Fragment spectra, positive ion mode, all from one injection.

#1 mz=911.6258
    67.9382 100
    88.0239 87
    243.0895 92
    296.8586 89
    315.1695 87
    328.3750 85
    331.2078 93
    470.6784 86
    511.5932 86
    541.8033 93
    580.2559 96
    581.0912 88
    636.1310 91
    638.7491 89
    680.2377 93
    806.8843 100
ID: The ion is C45H92NaO16+. Another ion of the same compound would help confirm this. Retention time: 19.3 min.

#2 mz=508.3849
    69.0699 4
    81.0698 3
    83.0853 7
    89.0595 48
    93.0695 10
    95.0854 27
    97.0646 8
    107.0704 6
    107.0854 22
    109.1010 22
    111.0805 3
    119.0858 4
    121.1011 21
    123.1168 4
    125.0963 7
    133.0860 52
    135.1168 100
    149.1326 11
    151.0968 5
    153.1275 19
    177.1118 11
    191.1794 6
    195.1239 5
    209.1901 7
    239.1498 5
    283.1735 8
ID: C26H54NO8+; most likely C26H50O8 as [M+NH4]+. No structure assigned. Retention time: 16.8 min.
Peak formulas, by exact mass: m/z 83.0853 C6H11+ | m/z 89.0595 C4H9O2+ | m/z 93.0695 C7H9+ | m/z 95.0854 C7H11+ | m/z 97.0646 C6H9O+ | m/z 107.0704 C4H11O3+ | m/z 107.0854 C8H11+ | m/z 109.1010 C8H13+ | m/z 119.0858 C9H11+ | m/z 121.1011 C9H13+ | m/z 125.0963 C8H13O+ | m/z 133.0860 C6H13O3+ | m/z 135.1168 C10H15+ | m/z 149.1326 C11H17+ | m/z 151.0968 C6H15O4+ | m/z 153.1275 C10H17O+ | m/z 177.1118 C8H17O4+ | m/z 191.1794 C14H23+ | m/z 209.1901 C14H25O+ | m/z 239.1498 C10H23O6+

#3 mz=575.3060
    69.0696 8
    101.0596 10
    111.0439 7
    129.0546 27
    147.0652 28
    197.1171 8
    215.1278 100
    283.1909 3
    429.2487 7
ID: C28H47O12+; most likely C28H46O12 as [M+H]+. No structure assigned. Retention time: 16.7 min.
Ranked candidates for C28H46O12 [M+H]+: CC(C)(COC(=O)CCCCC(=O)O)COC(=O)CCCCC(=O)OCC(C)(C)COC(=O)CCCCC(=O)O (in silico): 0.22 | none of these: 0.78
Peak formulas, by exact mass: m/z 69.0696 C5H9+ | m/z 101.0596 C5H9O2+ | m/z 111.0439 C6H7O2+ | m/z 129.0546 C6H9O3+ | m/z 147.0652 C6H11O4+ | m/z 197.1171 C11H17O3+ | m/z 215.1278 C11H19O4+ | m/z 429.2487 C22H37O8+

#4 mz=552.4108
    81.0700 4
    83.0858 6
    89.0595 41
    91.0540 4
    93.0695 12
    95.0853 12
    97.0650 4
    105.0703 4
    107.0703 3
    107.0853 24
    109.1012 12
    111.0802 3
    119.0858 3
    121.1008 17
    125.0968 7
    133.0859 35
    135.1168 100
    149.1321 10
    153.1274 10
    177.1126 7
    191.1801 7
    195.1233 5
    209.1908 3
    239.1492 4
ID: Best ion formula, uncertain: C28H58NO9+. Retention time: 16.9 min.
Peak formulas, by exact mass: m/z 83.0858 C6H11+ | m/z 89.0595 C4H9O2+ | m/z 93.0695 C7H9+ | m/z 95.0853 C7H11+ | m/z 105.0703 C8H9+ | m/z 107.0853 C8H11+ | m/z 109.1012 C8H13+ | m/z 121.1008 C9H13+ | m/z 125.0968 C8H13O+ | m/z 133.0859 C6H13O3+ | m/z 135.1168 C10H15+ | m/z 149.1321 C11H17+ | m/z 153.1274 C10H17O+ | m/z 177.1126 C8H17O4+ | m/z 191.1801 C14H23+ | m/z 195.1233 C8H19O5+

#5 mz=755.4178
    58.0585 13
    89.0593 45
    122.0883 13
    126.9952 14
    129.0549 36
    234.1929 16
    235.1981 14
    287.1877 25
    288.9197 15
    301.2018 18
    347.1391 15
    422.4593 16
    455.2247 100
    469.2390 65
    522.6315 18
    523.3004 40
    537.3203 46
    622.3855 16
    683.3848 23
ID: Low-mass fragments fit 129.0549 C6H9O3+, 89.0593 C4H9O2+. Often a marker: 89.0593 (polyethylene glycol unit); isomers are possible. No formula scored well. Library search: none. Retention time: 18.7 min.

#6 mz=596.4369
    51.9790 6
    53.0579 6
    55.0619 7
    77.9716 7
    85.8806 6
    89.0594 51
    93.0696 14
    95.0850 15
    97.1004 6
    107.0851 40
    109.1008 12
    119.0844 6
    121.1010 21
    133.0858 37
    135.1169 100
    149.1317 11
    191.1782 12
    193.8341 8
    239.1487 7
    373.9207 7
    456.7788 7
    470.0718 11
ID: Best ion formula, uncertain: C30H62NO10+. Retention time: 17.0 min.
Peak formulas, by exact mass: m/z 89.0594 C4H9O2+ | m/z 93.0696 C7H9+ | m/z 95.0850 C7H11+ | m/z 97.1004 C7H13+ | m/z 107.0851 C8H11+ | m/z 109.1008 C8H13+ | m/z 121.1010 C9H13+ | m/z 133.0858 C6H13O3+ | m/z 135.1169 C10H15+ | m/z 149.1317 C11H17+ | m/z 239.1487 C10H23O6+

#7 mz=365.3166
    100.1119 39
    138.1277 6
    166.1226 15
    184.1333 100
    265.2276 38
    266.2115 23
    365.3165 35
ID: Tentatively N,N'-dicyclohexyldecanediamide, O=C(CCCCCCCCC(=O)NC1CCCCC1)NC1CCCCC1 or a related isomer (C22H40N2O2, [M+H]+). Retention time: 17.0 min.
Ranked candidates for C22H40N2O2 [M+H]+: N,N'-dicyclohexyldecanediamide, O=C(CCCCCCCCC(=O)NC1CCCCC1)NC1CCCCC1: 0.39 | none of these: 0.61
Peak formulas, by exact mass: m/z 100.1119 C6H14N+ | m/z 138.1277 C9H16N+ | m/z 166.1226 C10H16NO+ | m/z 184.1333 C10H18NO2+ | m/z 265.2276 C16H29N2O+ | m/z 266.2115 C16H28NO2+ | m/z 365.3165 C22H41N2O2+ (precursor)

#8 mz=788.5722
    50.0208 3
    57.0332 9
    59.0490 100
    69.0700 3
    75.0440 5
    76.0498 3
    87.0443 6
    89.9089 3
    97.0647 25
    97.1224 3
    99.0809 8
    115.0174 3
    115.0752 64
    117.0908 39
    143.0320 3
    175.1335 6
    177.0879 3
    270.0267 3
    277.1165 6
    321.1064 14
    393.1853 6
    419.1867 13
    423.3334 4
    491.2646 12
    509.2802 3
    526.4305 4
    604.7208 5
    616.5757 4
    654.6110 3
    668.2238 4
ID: Best ion formula, uncertain: C39H82NO14+. Retention time: 18.6 min.
Peak formulas, by exact mass: m/z 57.0332 C3H5O+ | m/z 59.0490 C3H7O+ | m/z 75.0440 C3H7O2+ | m/z 87.0443 C4H7O2+ | m/z 97.0647 C6H9O+ | m/z 99.0809 C6H11O+ | m/z 115.0752 C6H11O2+ | m/z 117.0908 C6H13O2+ | m/z 175.1335 C9H19O3+ | m/z 321.1064 C12H19NO9+•

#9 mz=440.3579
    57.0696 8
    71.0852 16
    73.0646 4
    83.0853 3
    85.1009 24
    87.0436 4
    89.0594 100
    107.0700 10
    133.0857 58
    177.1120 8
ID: Tentatively CCCCCCCCCCOCCOCCOCCOCCOCCOCCO or a related isomer (C22H46O7, [M+NH4]+). Retention time: 18.5 min.
Ranked candidates for C22H46O7 [M+NH4]+: CCCCCCCCCCOCCOCCOCCOCCOCCOCCO: 0.37 | CC(C)CCCCCCCOCCOCCOCCOCCOCCOCCO: 0.06 | none of these: 0.57
Peak formulas, by exact mass: m/z 57.0696 C4H9+ | m/z 71.0852 C5H11+ | m/z 85.1009 C6H13+ | m/z 89.0594 C4H9O2+ | m/z 107.0700 C4H11O3+ | m/z 133.0857 C6H13O3+ | m/z 177.1120 C8H17O4+

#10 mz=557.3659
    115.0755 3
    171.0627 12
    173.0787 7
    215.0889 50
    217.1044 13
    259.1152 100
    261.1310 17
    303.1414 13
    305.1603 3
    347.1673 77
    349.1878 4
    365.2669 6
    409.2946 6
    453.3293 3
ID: Best ion formula, uncertain: C28H54NaO9+. Retention time: 16.9 min.
Peak formulas, by exact mass: m/z 171.0627 C6H12NaO4+ | m/z 173.0787 C6H14NaO4+ | m/z 215.0889 C8H16NaO5+ | m/z 217.1044 C8H18NaO5+ | m/z 259.1152 C10H20NaO6+ | m/z 261.1310 C10H22NaO6+ | m/z 303.1414 C12H24NaO7+ | m/z 347.1673 C14H28NaO8+ | m/z 365.2669 C20H38NaO4+

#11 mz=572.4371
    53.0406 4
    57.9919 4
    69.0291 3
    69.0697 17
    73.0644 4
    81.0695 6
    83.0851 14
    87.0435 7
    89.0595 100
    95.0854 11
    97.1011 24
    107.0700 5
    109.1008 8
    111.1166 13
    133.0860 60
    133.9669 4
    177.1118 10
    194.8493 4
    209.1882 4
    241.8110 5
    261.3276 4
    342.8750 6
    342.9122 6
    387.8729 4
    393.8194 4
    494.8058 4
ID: C28H62NO10+; most likely C28H58O10 as [M+NH4]+. No structure assigned. Retention time: 15.1 min.
Ranked candidates for C28H58O10 [M+NH4]+: CCCCCCCCCCC(O)COCCOCCOCCOCCOCCOCCOCCOCCO: 0.19 | OCCCCCCCCCCCCOCCOCCOCCOCCOCCOCCOCCOCCO (in silico): 0.11 | none of these: 0.70
Peak formulas, by exact mass: m/z 69.0697 C5H9+ | m/z 73.0644 C4H9O+ | m/z 81.0695 C6H9+ | m/z 83.0851 C6H11+ | m/z 87.0435 C4H7O2+ | m/z 89.0595 C4H9O2+ | m/z 95.0854 C7H11+ | m/z 97.1011 C7H13+ | m/z 107.0700 C4H11O3+ | m/z 109.1008 C8H13+ | m/z 111.1166 C8H15+ | m/z 133.0860 C6H13O3+ | m/z 177.1118 C8H17O4+

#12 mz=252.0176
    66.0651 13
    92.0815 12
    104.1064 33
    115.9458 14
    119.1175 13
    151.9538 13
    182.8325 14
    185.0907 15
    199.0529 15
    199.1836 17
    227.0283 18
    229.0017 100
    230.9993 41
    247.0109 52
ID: No formula scored well. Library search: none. Retention time: 17.5 min.

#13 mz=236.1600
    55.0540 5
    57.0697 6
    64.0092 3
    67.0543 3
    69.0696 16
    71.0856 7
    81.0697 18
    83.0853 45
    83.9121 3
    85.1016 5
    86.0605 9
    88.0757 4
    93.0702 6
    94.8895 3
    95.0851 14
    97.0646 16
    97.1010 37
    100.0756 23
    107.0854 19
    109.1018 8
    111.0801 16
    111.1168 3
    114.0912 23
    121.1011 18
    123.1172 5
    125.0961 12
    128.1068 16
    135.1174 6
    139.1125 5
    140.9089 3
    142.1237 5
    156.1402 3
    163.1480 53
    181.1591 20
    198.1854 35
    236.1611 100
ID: Low-mass fragments fit 163.1480 C12H19+, 128.1068 C7H14NO+, 114.0912 C6H12NO+, 111.0801 C7H11O+, 100.0756 C5H10NO+, 97.1010 C7H13+, 97.0646 C6H9O+, 95.0851 C7H11+, 88.0757 C4H10NO+, 86.0605 C4H8NO+, 83.0853 C6H11+, 81.0697 C6H9+, 71.0856 C5H11+, 69.0696 C5H9+, 57.0697 C4H9+, 55.0540 C4H7+. No formula scored well. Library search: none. Retention time: 16.8 min.

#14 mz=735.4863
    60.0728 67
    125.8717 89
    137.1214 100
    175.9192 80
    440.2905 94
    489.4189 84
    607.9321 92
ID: Best ion formula, uncertain: C36H72NaO13+. Another ion of the same compound would help confirm this. Retention time: 18.0 min.

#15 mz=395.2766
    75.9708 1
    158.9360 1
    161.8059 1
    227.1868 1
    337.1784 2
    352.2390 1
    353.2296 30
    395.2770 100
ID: Neutral losses: C3H6 to 353.2296. No formula scored well. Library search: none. Retention time: 18.3 min.

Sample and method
MS platform: Q Exactive
Run type: blank
Project: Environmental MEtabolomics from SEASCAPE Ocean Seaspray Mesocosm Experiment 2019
